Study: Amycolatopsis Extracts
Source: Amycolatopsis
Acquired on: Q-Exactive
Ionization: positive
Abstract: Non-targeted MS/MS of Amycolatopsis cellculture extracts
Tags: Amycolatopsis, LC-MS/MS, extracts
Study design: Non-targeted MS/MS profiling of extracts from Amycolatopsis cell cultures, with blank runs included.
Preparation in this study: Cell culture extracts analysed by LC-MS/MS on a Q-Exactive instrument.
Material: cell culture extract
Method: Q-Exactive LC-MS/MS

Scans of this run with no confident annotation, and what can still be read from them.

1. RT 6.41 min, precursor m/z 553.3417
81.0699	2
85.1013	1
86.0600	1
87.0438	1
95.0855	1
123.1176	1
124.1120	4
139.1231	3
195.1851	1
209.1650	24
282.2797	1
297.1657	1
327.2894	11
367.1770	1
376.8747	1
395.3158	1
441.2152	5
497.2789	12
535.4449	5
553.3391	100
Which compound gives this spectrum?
Ion formula probably C32H51NaO4P+. This ion alone may not settle the call.

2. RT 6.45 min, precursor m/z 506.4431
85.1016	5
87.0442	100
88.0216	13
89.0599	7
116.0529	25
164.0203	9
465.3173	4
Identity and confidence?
Low-mass fragments fit 89.0599 C4H9O2+, 87.0442 C4H7O2+, 85.1016 C6H13+. Tentative formulas, best first: C28H60NO6+ (56% of fragment height).

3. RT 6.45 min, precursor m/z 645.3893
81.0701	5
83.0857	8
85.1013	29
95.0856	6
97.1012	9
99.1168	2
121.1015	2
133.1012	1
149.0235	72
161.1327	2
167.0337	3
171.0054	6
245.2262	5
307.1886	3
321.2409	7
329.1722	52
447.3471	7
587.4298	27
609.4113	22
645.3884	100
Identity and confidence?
Precursor loses HCl to 609.4113. Low-mass fragments fit 97.1012 C7H13+, 95.0856 C7H11+, 85.1013 C6H13+, 83.0857 C6H11+, 81.0701 C6H9+.

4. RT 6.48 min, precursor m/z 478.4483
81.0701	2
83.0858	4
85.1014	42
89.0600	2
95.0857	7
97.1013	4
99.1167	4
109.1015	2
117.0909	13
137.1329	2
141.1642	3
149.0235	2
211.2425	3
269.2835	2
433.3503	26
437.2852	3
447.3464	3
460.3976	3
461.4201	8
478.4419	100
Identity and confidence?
Precursor loses NH3 to 461.4201. Low-mass fragments fit 141.1642 C10H21+, 109.1015 C8H13+, 99.1167 C7H15+, 97.1013 C7H13+, 95.0857 C7H11+, 89.0600 C4H9O2+, 85.1014 C6H13+, 83.0858 C6H11+, 81.0701 C6H9+.

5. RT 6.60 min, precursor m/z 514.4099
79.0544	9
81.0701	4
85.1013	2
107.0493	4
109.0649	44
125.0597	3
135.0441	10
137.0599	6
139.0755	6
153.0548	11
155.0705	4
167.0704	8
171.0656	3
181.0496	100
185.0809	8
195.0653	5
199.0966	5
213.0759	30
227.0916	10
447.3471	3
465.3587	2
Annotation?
Likely formula C29H52O6 ([M+NH4]+, ion C29H56NO6+).
Assigned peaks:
  227.0916 C11H15O5+
  213.0759 C10H13O5+
  199.0966 C10H15O4+
  195.0653 C10H11O4+
  185.0809 C9H13O4+
  181.0496 C9H9O4+
  167.0704 C9H11O3+
  155.0705 C8H11O3+
  153.0548 C8H9O3+
  139.0755 C8H11O2+
  137.0599 C8H9O2+
  135.0441 C8H7O2+
  109.0649 C7H9O+
  107.0493 C7H7O+
  81.0701 C6H9+
  79.0544 C6H7+

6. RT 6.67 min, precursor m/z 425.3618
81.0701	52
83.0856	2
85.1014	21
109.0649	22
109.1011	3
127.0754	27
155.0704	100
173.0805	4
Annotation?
Likely DINCH, CC(C)CCCCCCOC(=O)C1CCCCC1C(=O)OCCCCCCC(C)C (C26H48O4, [M+H]+). Likely class: Fatty Acyls.
Candidates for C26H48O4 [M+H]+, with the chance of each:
  82% DINCH, CC(C)CCCCCCOC(=O)C1CCCCC1C(=O)OCCCCCCC(C)C
  4% dinonyl cyclohexane-1,2-dicarboxylate, CCCCCCCCCOC(=O)C1CCCCC1C(=O)OCCCCCCCCC
  14% something else
Assigned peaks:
  155.0704 C8H11O3+
  127.0754 C7H11O2+
  109.0649 C7H9O+
  85.1014 C6H13+
  81.0701 C6H9+

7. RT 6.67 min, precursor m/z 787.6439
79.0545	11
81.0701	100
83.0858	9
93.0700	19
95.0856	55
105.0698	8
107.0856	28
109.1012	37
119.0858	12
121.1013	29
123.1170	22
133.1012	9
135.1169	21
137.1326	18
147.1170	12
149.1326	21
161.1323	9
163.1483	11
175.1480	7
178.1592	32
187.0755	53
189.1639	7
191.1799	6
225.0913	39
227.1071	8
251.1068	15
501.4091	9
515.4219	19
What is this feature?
Likely formula C56H82O2 ([M+H]+, ion C56H83O2+). Likely class: Prenol lipids.
Candidates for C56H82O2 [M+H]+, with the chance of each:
  16% beta-dihydromenaquinone-9, CC(C)=CCCC(C)=CCCC(C)=CCCC(C)=CCCC(C)=CCCC(C)=CCCC(C)=CCCC(C)CCCC(C)=CCC1=C(C)C(=O)c2ccccc2C1=O
  84% something else
Assigned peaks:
  501.4091 C36H53O+
  251.1068 C17H15O2+
  227.1071 C15H15O2+
  225.0913 C15H13O2+
  191.1799 C14H23+
  189.1639 C14H21+
  187.0755 C12H11O2+
  175.1480 C13H19+
  163.1483 C12H19+
  161.1323 C12H17+
  149.1326 C11H17+
  147.1170 C11H15+
  137.1326 C10H17+
  135.1169 C10H15+
  133.1012 C10H13+
  123.1170 C9H15+
  121.1013 C9H13+
  119.0858 C9H11+
  109.1012 C8H13+
  107.0856 C8H11+
  105.0698 C8H9+
  95.0856 C7H11+
  93.0700 C7H9+
  83.0858 C6H11+
  81.0701 C6H9+
  79.0545 C6H7+

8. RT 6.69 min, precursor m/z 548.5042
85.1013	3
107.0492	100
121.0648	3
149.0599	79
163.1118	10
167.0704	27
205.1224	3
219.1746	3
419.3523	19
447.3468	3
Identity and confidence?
[M+NH4]+ of C35H62O3; a weak lead is Irganox 1076, CCCCCCCCCCCCCCCCCCOC(=O)CCc1cc(C(C)(C)C)c(O)c(C(C)(C)C)c1 or something close to it. Likely class: Fatty Acyls.
Candidates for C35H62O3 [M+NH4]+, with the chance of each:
  68% Irganox 1076, CCCCCCCCCCCCCCCCCCOC(=O)CCc1cc(C(C)(C)C)c(O)c(C(C)(C)C)c1
  32% something else
Assigned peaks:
  419.3523 C27H47O3+
  167.0704 C9H11O3+
  163.1118 C11H15O+
  149.0599 C9H9O2+
  107.0492 C7H7O+

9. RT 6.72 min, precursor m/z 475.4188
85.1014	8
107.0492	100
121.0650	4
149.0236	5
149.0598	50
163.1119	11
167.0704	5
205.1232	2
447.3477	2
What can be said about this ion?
Low-mass fragments fit 85.1014 C6H13+. Tentative formulas, best first: C28H59O3S+ (95% of fragment height).

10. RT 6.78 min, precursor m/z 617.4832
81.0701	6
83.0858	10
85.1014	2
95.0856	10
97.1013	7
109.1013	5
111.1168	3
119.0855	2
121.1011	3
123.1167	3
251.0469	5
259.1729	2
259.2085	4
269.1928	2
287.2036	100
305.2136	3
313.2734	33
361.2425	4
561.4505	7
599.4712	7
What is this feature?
Low-mass fragments fit 97.1013 C7H13+, 95.0856 C7H11+, 83.0858 C6H11+, 81.0701 C6H9+.

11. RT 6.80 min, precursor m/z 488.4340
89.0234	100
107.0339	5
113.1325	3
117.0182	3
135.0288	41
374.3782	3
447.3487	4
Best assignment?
Likely formula C28H54O5 ([M+NH4]+, ion C28H58NO5+).
Assigned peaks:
  135.0288 C4H7O5+
  107.0339 C3H7O4+
  89.0234 C3H5O3+

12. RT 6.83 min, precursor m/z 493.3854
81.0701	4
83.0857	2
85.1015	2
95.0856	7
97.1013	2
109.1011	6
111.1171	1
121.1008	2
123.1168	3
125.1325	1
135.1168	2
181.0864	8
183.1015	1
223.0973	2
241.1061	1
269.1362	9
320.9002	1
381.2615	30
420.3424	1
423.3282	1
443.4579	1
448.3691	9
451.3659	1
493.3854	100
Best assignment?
Likely formula C28H54O5 ([M+Na]+, ion C28H54NaO5+).
Assigned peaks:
  493.3854 C28H54NaO5+ precursor
  381.2615 C20H38NaO5+
  269.1362 C12H22NaO5+
  183.1015 C10H15O3+
  181.0864 C10H13O3+
  135.1168 C10H15+
  123.1168 C9H15+
  121.1008 C9H13+
  109.1011 C8H13+
  97.1013 C7H13+
  95.0856 C7H11+
  85.1015 C6H13+
  83.0857 C6H11+
  81.0701 C6H9+

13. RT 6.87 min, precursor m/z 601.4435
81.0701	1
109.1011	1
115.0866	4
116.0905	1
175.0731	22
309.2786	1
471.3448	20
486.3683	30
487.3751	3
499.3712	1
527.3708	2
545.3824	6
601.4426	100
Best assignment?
Ion formula probably C35H62NaO6+.
Assigned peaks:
  601.4426 C35H62NaO6+ precursor
  545.3824 C31H54NaO6+ loss of C4H8
  527.3708 C31H52NaO5+ loss of C4H10O
  487.3751 C29H52NaO4+
  486.3683 C29H51NaO4+•
  471.3448 C28H48NaO4+
  175.0731 C9H12NaO2+

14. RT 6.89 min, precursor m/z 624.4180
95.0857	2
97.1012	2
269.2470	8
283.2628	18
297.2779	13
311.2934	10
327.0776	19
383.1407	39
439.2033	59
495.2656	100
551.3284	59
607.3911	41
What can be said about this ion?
Ion formula probably C38H59NO4P+.
Candidates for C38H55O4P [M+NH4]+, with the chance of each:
  15% CC(C)(C)c1ccc(OP(=O)(Oc2ccc(C(C)(C)C)cc2C(C)(C)C)Oc2ccc(C(C)(C)C)cc2C(C)(C)C)cc1 (in silico)
  85% something else
Assigned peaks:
  607.3911 C38H56O4P+ loss of NH3
  551.3284 C34H48O4P+ loss of C4H11N
  495.2656 C30H40O4P+
  439.2033 C26H32O4P+
  383.1407 C22H24O4P+
  327.0776 C18H16O4P+

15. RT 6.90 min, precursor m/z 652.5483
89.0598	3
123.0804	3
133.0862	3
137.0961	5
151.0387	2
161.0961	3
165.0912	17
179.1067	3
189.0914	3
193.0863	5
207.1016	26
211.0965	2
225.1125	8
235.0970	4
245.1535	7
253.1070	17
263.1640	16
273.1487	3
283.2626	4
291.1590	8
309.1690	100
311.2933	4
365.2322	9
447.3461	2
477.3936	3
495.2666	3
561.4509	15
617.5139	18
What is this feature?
Ion formula probably C39H74NO6+. This scan alone may not settle the call.
Assigned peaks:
  617.5139 C39H69O5+ loss of H2O + NH3
  311.2933 C20H39O2+
  309.1690 C17H25O5+
  291.1590 C17H23O4+
  283.2626 C18H35O2+
  263.1640 C16H23O3+
  253.1070 C13H17O5+
  245.1535 C16H21O2+
  235.0970 C13H15O4+
  225.1125 C12H17O4+
  207.1016 C12H15O3+
  193.0863 C11H13O3+
  165.0912 C10H13O2+
  137.0961 C9H13O+
